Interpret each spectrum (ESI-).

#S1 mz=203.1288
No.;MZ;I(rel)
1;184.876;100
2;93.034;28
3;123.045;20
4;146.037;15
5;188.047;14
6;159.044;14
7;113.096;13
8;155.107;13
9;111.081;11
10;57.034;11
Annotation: The ion is C10H19O4-. Much of the strong signal is not assigned to this ion. CE 50.

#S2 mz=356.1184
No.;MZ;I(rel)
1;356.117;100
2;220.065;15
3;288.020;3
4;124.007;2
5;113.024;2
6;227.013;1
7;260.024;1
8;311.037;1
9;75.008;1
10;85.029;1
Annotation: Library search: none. Tentative formulas, best first: C18H19N3O3P-, score 0.55; C16H22NO6S-, score 0.33. Low-mass fragments fit 113.024 C5H5O3-, 85.029 C4H5O2-, 75.008 C2H3O3-. CE 30.

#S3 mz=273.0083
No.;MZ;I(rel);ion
1;193.051;100;C10H9O4- (loss of SO3)
2;273.008;89;C10H9O7S- precursor
3;205.070;7;
Annotation: Ion C10H9O7S-, likely [M-H]- of C10H10O7S; structure open. Confidence 0.85. CE 15.
Candidates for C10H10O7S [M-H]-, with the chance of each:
- 18% ferulic acid 4-sulfate, COc1cc(C=CC(=O)O)ccc1OS(=O)(=O)O
- 7% methyl 3-(4-hydroxy-3-sulfooxyphenyl)prop-2-enoate, COC(=O)C=Cc1ccc(O)c(OS(=O)(=O)O)c1
- 4% methyl 3-(3-hydroxy-4-sulfooxyphenyl)prop-2-enoate, COC(=O)C=Cc1ccc(OS(=O)(=O)O)c(O)c1
- 4% Isoferulic acid 3-sulfate, COc1ccc(C=CC(=O)O)cc1OS(=O)(=O)O
- 67% other

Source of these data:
Species named by the depositors: Homo sapiens
Project: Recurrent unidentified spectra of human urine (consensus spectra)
